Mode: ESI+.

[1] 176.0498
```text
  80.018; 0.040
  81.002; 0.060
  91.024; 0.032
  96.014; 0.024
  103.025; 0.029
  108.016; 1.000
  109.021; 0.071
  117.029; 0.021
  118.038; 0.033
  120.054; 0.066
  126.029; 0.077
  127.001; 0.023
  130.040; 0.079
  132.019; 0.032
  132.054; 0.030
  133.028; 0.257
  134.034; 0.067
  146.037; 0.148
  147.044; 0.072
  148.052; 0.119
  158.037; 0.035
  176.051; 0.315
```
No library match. No formula scored well. It comes off at 1.4 min.

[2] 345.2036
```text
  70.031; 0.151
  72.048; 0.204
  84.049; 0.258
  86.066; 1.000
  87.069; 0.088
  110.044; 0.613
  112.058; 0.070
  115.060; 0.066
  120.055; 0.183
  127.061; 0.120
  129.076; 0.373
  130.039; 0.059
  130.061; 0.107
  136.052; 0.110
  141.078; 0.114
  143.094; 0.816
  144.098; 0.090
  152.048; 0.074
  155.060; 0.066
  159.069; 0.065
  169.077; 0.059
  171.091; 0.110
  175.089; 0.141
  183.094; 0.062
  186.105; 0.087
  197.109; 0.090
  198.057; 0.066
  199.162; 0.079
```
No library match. No formula scored well. Small ions: 171.091 C11H11N2+, 130.039 C7H4N3+. It comes off at 1.5 min.

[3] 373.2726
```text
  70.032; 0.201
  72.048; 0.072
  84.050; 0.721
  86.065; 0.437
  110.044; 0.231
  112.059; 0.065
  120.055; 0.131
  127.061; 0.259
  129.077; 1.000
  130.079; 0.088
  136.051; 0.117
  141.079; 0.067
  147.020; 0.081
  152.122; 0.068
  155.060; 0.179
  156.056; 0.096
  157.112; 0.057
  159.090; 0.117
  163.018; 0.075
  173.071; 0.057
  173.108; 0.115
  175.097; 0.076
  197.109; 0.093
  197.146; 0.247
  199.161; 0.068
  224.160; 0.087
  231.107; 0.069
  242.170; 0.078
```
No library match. No formula scored well. Small ions: 173.108 C11H13N2+, 156.056 C9H6N3+. It comes off at 1.5 min.

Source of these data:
Sample origin: Paenibacillus
Acquired on: impact HD
Study design: Paenibacillus cultures were grown in nutrient broth or BHI medium supplemented with coffee extracts or other additives (S1, S2) at several doses. Cultures were sampled at 48 h and 96 h to see how additives change the metabolome.
Run details: time: 48 h; medium: Nutrient Broth; material: bacterial culture extract; treatment: coffee extract
Dataset: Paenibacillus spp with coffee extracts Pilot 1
